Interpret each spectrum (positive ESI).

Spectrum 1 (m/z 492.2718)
84.045 = 2
86.097 = 12 (C5H12N+)
91.055 = 5 (C7H7+)
112.112 = 4
120.081 = 2
130.066 = 3
132.102 = 5 (C6H14NO2+)
141.139 = 2
146.096 = 2
158.097 = 3
158.118 = 10 (C8H16NO2+)
169.134 = 9 (C9H17N2O+)
174.092 = 15 (C11H12NO+)
202.087 = 4
215.139 = 4 (C10H19N2O3+)
243.149 = 12 (C15H19N2O+)
259.181 = 8 (C16H23N2O+)
269.165 = 2
271.144 = 3
287.176 = 20 (C17H23N2O2+)
289.155 = 18 (C16H21N2O3+)
299.196 = 5 (C15H27N2O4+)
315.171 = 5 (C18H23N2O3+)
317.151 = 3
333.181 = 100 (C18H25N2O4+)
361.177 = 3
448.245 = 3
492.271 = 11 (C25H38N3O7+ (precursor))
Assignment: Tentative composition C25H38N3O7+. RT 5.7 min.

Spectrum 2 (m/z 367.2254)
81.071 = 2
86.097 = 5 (C5H12N+)
91.055 = 2
93.071 = 8 (C7H9+)
95.086 = 9 (C7H11+)
109.102 = 2
111.045 = 8 (C6H7O2+)
111.081 = 43 (C7H11O+)
125.096 = 5 (C8H13O+)
136.076 = 2
139.076 = 51 (C8H11O2+)
153.091 = 12 (C9H13O2+)
166.123 = 3
167.127 = 2
181.134 = 3
183.149 = 4
190.123 = 2
208.134 = 100 (C12H18NO2+)
222.111 = 2
222.129 = 2
222.149 = 17 (C13H20NO2+)
229.156 = 7 (C11H21N2O3+)
236.128 = 5 (C13H18NO3+)
268.133 = 4 (C17H18NO2+ (C2H13NO3 lost))
321.218 = 16 (C18H29N2O3+ (CH2O2 lost))
326.216 = 3
349.211 = 3
367.223 = 55 (C19H31N2O5+ (precursor))
Assignment: Likely formula C19H30N2O5 ([M+H]+, ion C19H31N2O5+). Class: Carboxylic acids and derivatives. RT 5.8 min.

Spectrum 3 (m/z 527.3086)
86.097 = 12 (C5H12N+)
116.071 = 35 (C5H10NO2+)
126.092 = 12 (C7H12NO+)
155.118 = 17 (C8H15N2O+)
181.133 = 10 (C10H17N2O+)
195.150 = 47 (C11H19N2O+)
209.129 = 14 (C11H17N2O2+)
215.140 = 11 (C10H19N2O3+)
221.166 = 9 (C13H21N2O+)
223.144 = 15 (C12H19N2O2+)
225.160 = 42 (C12H21N2O2+)
227.119 = 9 (C14H15N2O+)
239.176 = 19 (C13H23N2O2+)
241.155 = 100 (C12H21N2O3+)
249.160 = 9 (C14H21N2O2+)
253.154 = 15 (C13H21N2O3+)
255.113 = 14 (C15H15N2O2+)
267.171 = 30 (C14H23N2O3+)
269.150 = 51 (C13H21N2O4+)
271.166 = 10 (C13H23N2O4+)
285.181 = 37 (C14H25N2O4+)
295.166 = 17 (C15H23N2O4+)
340.224 = 70 (C17H30N3O4+)
366.240 = 9 (C19H32N3O4+)
368.220 = 52
384.250 = 41 (C19H34N3O5+)
394.234 = 10 (C20H32N3O5+)
412.244 = 19 (C20H34N3O6+)
Assignment: Tentative composition C25H43N4O8+. RT 5.7 min.

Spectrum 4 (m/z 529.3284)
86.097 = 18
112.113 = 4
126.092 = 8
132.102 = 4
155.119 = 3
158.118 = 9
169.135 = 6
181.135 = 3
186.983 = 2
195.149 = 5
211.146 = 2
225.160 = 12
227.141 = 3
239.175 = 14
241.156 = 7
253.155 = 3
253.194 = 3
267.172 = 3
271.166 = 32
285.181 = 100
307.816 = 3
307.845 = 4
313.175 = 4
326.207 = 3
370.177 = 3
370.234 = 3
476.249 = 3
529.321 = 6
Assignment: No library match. Candidate ion formulas, none certain: C30H45N2O6+, score 0.45. By mass alone: 169.135 C9H17N2O+, 126.092 C7H12NO+, 86.097 C5H12N+. Often a marker: 86.097 (leucine or isoleucine immonium); isomers are possible. RT 5.8 min.

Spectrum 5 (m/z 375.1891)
86.097 = 1
116.071 = 1
120.081 = 1
125.060 = 1
136.037 = 2 (C5H7NNaO2+)
136.112 = 1
138.055 = 1
149.023 = 1
149.058 = 2 (C7H10NaO2+)
154.084 = 1
166.123 = 1
182.118 = 8 (C10H16NO2+)
184.112 = 1
194.118 = 2
200.107 = 1
216.100 = 6 (C11H15NNaO2+)
218.115 = 16 (C11H17NNaO2+)
223.116 = 1
230.118 = 6 (C14H16NO2+)
249.121 = 4 (C11H18N2NaO3+)
261.120 = 1
262.105 = 39 (C12H17NNaO4+)
276.120 = 1
283.202 = 1
288.119 = 1
329.184 = 2 (C17H26N2NaO3+ (CH2O2 lost))
334.183 = 1
375.189 = 100 (C18H28N2NaO5+ (precursor))
Assignment: Likely formula C18H28N2O5 ([M+Na]+, ion C18H28N2NaO5+). Another ion of the same compound would help confirm this. RT 5.6 min.

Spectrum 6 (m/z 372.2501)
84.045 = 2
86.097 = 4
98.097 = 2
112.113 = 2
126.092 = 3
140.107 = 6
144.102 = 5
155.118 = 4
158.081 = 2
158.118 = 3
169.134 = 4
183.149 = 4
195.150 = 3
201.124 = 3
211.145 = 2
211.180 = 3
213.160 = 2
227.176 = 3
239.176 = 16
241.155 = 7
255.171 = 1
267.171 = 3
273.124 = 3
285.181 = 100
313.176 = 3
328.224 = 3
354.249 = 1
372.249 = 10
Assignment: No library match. Candidate ion formulas, none certain: C18H34N3O5+, score 0.41. RT 5.6 min.

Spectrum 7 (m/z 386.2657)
84.045 = 2
86.097 = 7 (C5H12N+)
112.113 = 3
124.112 = 3
126.128 = 2
132.102 = 3
140.107 = 9 (C8H14NO+)
141.139 = 1
152.107 = 10 (C9H14NO+)
158.118 = 8 (C8H16NO2+)
168.102 = 1
169.134 = 8 (C9H17N2O+)
172.097 = 4
183.149 = 6 (C10H19N2O+)
186.091 = 4
209.165 = 4
211.144 = 3
215.139 = 3
225.196 = 4
227.175 = 5 (C12H23N2O2+)
253.191 = 18 (C14H25N2O2+)
255.170 = 9 (C13H23N2O3+)
281.186 = 2
299.197 = 100 (C15H27N2O4+ (C4H9NO lost))
327.192 = 3
342.239 = 3
345.181 = 6
386.265 = 9 (C19H36N3O5+ (precursor))
Assignment: Tentative composition C19H36N3O5+. RT 5.5 min.

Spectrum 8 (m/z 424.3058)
95.086 = 3
143.086 = 4
145.101 = 4
157.101 = 4 (C12H13+)
183.117 = 3
185.132 = 3
197.133 = 3
199.148 = 4 (C15H19+)
209.133 = 6 (C16H17+)
211.148 = 3
225.164 = 5 (C17H21+)
227.143 = 8 (C16H19O+)
235.148 = 13
243.138 = 5
245.154 = 14
253.159 = 14
271.169 = 25
279.175 = 2
285.185 = 5
297.185 = 6
307.242 = 6 (C23H31+)
311.201 = 4 (C21H27O2+)
317.226 = 18
335.237 = 48 (C24H31O+ (H11NO4 lost))
353.248 = 100 (C24H33O2+ (H9NO3 lost))
371.258 = 39 (C24H35O3+ (2 H2O + NH3 lost))
389.269 = 25 (C24H37O4+ (H2O + NH3 lost))
407.280 = 2
Assignment: Tentatively 7-Ketodeoxycholic acid, CC(CCC(=O)O)C1CCC2C3C(=O)CC4CC(O)CCC4(C)C3CC(O)C12C (C24H38O5, [M+NH4]+). RT 5.6 min.
Structure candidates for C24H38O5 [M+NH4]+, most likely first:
7-Ketodeoxycholic acid, CC(CCC(=O)O)C1CCC2C3C(=O)CC4CC(O)CCC4(C)C3CC(O)C12C 66%
none of these 34%

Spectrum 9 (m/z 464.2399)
91.055 = 5 (C7H7+)
98.097 = 6 (C6H12N+)
112.113 = 2
118.087 = 5 (C5H12NO2+)
126.092 = 3
130.065 = 2
138.092 = 3
144.102 = 13 (C7H14NO2+)
155.118 = 12 (C8H15N2O+)
158.081 = 4
174.092 = 16 (C11H12NO+)
201.124 = 7 (C9H17N2O3+)
202.086 = 4
225.160 = 8 (C12H21N2O2+)
227.138 = 2
229.134 = 14 (C14H17N2O+)
245.165 = 5 (C15H21N2O+)
255.151 = 3
257.129 = 3
271.166 = 43 (C13H23N2O4+)
273.160 = 15 (C16H21N2O2+)
275.139 = 16 (C15H19N2O3+)
301.155 = 5 (C17H21N2O3+)
303.135 = 4
319.166 = 100 (C17H23N2O4+)
347.161 = 3
420.214 = 4 (C21H30N3O6+ (C2H4O lost))
464.240 = 12 (C23H34N3O7+ (precursor))
Assignment: Likely formula C23H33N3O7 ([M+H]+, ion C23H34N3O7+). RT 5.8 min.

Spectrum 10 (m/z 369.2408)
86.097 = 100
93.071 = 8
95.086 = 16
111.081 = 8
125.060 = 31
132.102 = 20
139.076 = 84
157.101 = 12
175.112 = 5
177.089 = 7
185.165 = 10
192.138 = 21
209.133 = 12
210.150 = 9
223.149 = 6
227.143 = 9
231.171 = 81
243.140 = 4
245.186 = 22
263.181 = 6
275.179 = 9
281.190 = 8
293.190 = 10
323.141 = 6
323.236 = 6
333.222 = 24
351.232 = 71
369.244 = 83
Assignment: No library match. Candidate ion formulas, none certain: C19H33N2O5+, score 0.34. By mass alone: 157.101 C12H13+, 132.102 C6H14NO2+, 125.060 C7H9O2+, 111.081 C7H11O+, 95.086 C7H11+, 93.071 C7H9+, 86.097 C5H12N+. Often a marker: 86.097 (leucine or isoleucine immonium); isomers are possible. RT 5.6 min.

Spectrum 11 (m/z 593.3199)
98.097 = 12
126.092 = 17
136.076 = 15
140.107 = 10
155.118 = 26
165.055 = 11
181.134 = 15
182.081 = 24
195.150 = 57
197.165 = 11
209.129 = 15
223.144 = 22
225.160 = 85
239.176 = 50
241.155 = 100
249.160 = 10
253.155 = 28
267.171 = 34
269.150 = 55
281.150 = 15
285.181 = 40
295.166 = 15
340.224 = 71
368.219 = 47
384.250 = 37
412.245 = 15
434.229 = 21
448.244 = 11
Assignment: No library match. No confident formula. By mass alone: 140.107 C8H14NO+, 136.076 C8H10NO+, 126.092 C7H12NO+, 98.097 C6H12N+. RT 5.8 min.

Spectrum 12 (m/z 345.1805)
80.050 = 4
86.061 = 7 (C4H8NO+)
86.097 = 19 (C5H12N+)
91.055 = 1
95.050 = 2
96.045 = 7 (C5H6NO+)
98.061 = 3
107.049 = 1
114.055 = 2
120.081 = 15 (C8H10N+)
134.097 = 2
136.112 = 8 (C9H14N+)
152.107 = 100 (C9H14NO+)
154.123 = 3
166.087 = 5 (C9H12NO2+)
170.118 = 2
176.071 = 3
180.102 = 12 (C10H14NO2+)
184.076 = 4
186.092 = 94 (C12H12NO+)
188.107 = 3
200.108 = 3
214.088 = 2
232.097 = 8 (C13H14NO3+)
282.170 = 2
289.119 = 1
299.175 = 13 (C18H23N2O2+ (CH2O2 lost))
345.181 = 14 (C19H25N2O4+ (precursor))
Assignment: Likely formula C19H24N2O4 ([M+H]+, ion C19H25N2O4+). Class: Carboxylic acids and derivatives. RT 5.6 min.

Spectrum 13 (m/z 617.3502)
86.097 = 2
163.073 = 47 (C6H7N6+)
165.089 = 22 (C6H9N6+)
177.089 = 100 (C7H9N6+)
179.104 = 2
193.084 = 2
193.120 = 2
195.099 = 28 (C7H11N6O+)
207.099 = 88 (C8H11N6O+)
209.115 = 7 (C8H13N6O+)
211.145 = 6 (C11H19N2O2+)
213.160 = 2
223.130 = 10
225.110 = 5 (C8H13N6O2+)
237.110 = 12 (C9H13N6O2+)
239.125 = 41
253.140 = 18
255.121 = 2
269.136 = 8
271.152 = 9
283.152 = 58
285.166 = 1
289.161 = 1
301.162 = 10
313.162 = 6
315.179 = 5
433.214 = 1
440.251 = 2
Assignment: Tentative composition C23H45N12O8+. RT 5.6 min.
Structure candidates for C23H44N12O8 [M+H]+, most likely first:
COCN(COC)c1nc(NCNc2nc(N(COC)COC)nc(N(COC)COC)n2)nc(N(COC)COC)n1 21%
none of these 79%

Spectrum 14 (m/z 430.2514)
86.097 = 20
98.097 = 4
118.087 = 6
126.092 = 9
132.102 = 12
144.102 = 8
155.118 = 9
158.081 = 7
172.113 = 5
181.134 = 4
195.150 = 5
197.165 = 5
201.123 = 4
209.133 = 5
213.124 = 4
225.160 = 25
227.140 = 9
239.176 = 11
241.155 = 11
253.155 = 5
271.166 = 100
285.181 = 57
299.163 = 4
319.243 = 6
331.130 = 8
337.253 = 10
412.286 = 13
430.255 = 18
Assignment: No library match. No confident formula. By mass alone: 172.113 C12H14N+, 144.102 C7H14NO2+, 132.102 C6H14NO2+, 126.092 C7H12NO+, 118.087 C5H12NO2+, 86.097 C5H12N+. Often a marker: 86.097 (leucine or isoleucine immonium); isomers are possible. RT 5.6 min.

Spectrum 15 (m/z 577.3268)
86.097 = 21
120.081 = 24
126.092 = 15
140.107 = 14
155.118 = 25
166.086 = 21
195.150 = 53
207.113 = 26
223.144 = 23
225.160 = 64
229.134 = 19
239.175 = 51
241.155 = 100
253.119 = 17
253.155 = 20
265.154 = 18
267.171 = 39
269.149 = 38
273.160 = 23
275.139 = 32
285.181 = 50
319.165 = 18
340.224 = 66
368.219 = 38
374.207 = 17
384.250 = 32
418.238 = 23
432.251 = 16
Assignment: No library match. No confident formula. By mass alone: 155.118 C8H15N2O+, 140.107 C8H14NO+, 126.092 C7H12NO+, 120.081 C8H10N+, 86.097 C5H12N+. Often a marker: 120.081 (phenylalanine immonium), 86.097 (leucine or isoleucine immonium); isomers are possible. RT 5.6 min.

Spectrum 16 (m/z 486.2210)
86.097 = 7 (C5H12N+)
126.055 = 3 (C6H8NO2+)
138.055 = 19 (C7H8NO2+)
140.069 = 15 (C5H11NNaO2+)
144.066 = 3 (C6H10NO3+)
152.068 = 5 (C6H11NNaO2+)
156.079 = 3 (C9H11NNa+)
162.077 = 2 (C6H12NO4+)
168.066 = 5 (C8H10NO3+)
186.076 = 5 (C8H12NO4+)
188.068 = 7 (C9H11NNaO2+)
200.069 = 26 (C10H11NNaO2+)
221.127 = 5 (C10H18N2NaO2+)
226.085 = 9 (C12H13NNaO2+)
244.095 = 5 (C12H15NNaO3+)
251.137 = 15 (C11H20N2NaO3+)
253.132 = 3 (C14H18N2NaO+)
269.127 = 15 (C14H18N2NaO2+)
293.187 = 4
297.122 = 4 (C15H18N2NaO3+)
299.137 = 60 (C15H20N2NaO3+)
325.118 = 12 (C16H18N2NaO4+)
327.169 = 5 (C17H24N2NaO3+)
343.127 = 18 (C16H20N2NaO5+)
343.164 = 11
387.152 = 8 (C18H24N2NaO6+ (C5H9NO lost))
442.196 = 58
486.222 = 100 (C23H33N3NaO7+ (precursor))
Assignment: Likely formula C23H33N3O7 ([M+Na]+, ion C23H33N3NaO7+). Another ion of the same compound would help confirm this. RT 5.8 min.

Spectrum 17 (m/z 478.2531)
86.097 = 21 (C5H12N+)
91.055 = 6 (C7H7+)
112.113 = 5 (C7H14N+)
120.081 = 100 (C8H10N+)
126.092 = 8 (C7H12NO+)
132.102 = 9 (C6H14NO2+)
137.024 = 11 (C7H5O3+)
144.102 = 7 (C7H14NO2+)
155.119 = 5 (C8H15N2O+)
158.118 = 7 (C8H16NO2+)
169.134 = 6 (C9H17N2O+)
174.092 = 10 (C11H12NO+)
186.092 = 21 (C12H12NO+)
188.107 = 6 (C12H14NO+)
194.082 = 14 (C10H12NO3+)
201.124 = 5 (C9H17N2O3+)
229.133 = 8 (C14H17N2O+)
239.176 = 14 (C13H23N2O2+)
243.149 = 5 (C15H19N2O+)
273.160 = 14 (C16H21N2O2+)
275.140 = 8 (C15H19N2O3+)
285.181 = 89 (C14H25N2O4+)
289.155 = 8 (C16H21N2O3+)
319.166 = 82 (C17H23N2O4+)
333.184 = 19
410.283 = 5
434.229 = 5 (C22H32N3O6+ (C2H4O lost))
478.254 = 14 (C24H36N3O7+ (precursor))
Assignment: Likely formula C24H35N3O7 ([M+H]+, ion C24H36N3O7+). RT 5.8 min.

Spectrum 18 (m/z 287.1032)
86.097 = 3
87.100 = 1
103.055 = 1
112.040 = 5 (C5H6NO2+)
120.081 = 85 (C8H10N+)
121.085 = 5
128.107 = 1
140.034 = 12 (C6H6NO3+)
142.066 = 1
166.087 = 2
170.060 = 48 (C11H8NO+)
218.138 = 2
223.087 = 6 (C14H11N2O+ (CH2O2 + H2O lost))
241.098 = 100 (C14H13N2O2+ (CH2O2 lost))
245.129 = 4
246.132 = 24
287.103 = 10 (C15H15N2O4+ (precursor))
Assignment: Tentatively O=C(NC(Cc1ccccc1)C(=O)O)c1ncccc1O (C15H14N2O4, [M+H]+). Class: Carboxylic acids and derivatives. RT 5.7 min.
Structure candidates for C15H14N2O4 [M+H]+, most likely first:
O=C(NC(Cc1ccccc1)C(=O)O)c1ncccc1O 53%
O=C(NC(Cc1ccccc1)C(=O)O)c1ccc[nH]c1=O 3%
none of these 44%

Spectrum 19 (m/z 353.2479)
83.086 = 6 (C6H11+)
95.086 = 10 (C7H11+)
125.060 = 22 (C7H9O2+)
143.086 = 21 (C11H11+)
145.101 = 13 (C11H13+)
157.101 = 12 (C12H13+)
169.101 = 9 (C13H13+)
171.117 = 7 (C13H15+)
183.117 = 12 (C14H15+)
185.133 = 10 (C14H17+)
194.118 = 34
197.133 = 6 (C15H17+)
199.148 = 9 (C15H19+)
209.133 = 18 (C16H17+)
225.164 = 19 (C17H21+)
227.143 = 16 (C16H19O+)
235.148 = 62 (C18H19+)
245.154 = 30 (C16H21O2+)
249.164 = 8 (C19H21+)
253.159 = 51 (C18H21O+)
261.164 = 8
271.169 = 65 (C18H23O2+ (C6H10 lost))
285.185 = 18 (C19H25O2+ (C5H8 lost))
297.185 = 29 (C20H25O2+ (C4H8 lost))
311.201 = 9 (C21H27O2+ (C3H6 lost))
317.227 = 43 (C24H29+ (2 H2O lost))
335.237 = 52 (C24H31O+ (H2O lost))
353.248 = 100 (C24H33O2+ (precursor))
Assignment: Ion formula C24H33O2+; adduct and structure open. A better scan would help confirm this. RT 5.5 min.

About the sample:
Source: Alteromonas
MS platform: Q Exactive
This injection: extract: PPL SPE, not acidified; medium: iron-supplemented medium; genotype: wild type
Project: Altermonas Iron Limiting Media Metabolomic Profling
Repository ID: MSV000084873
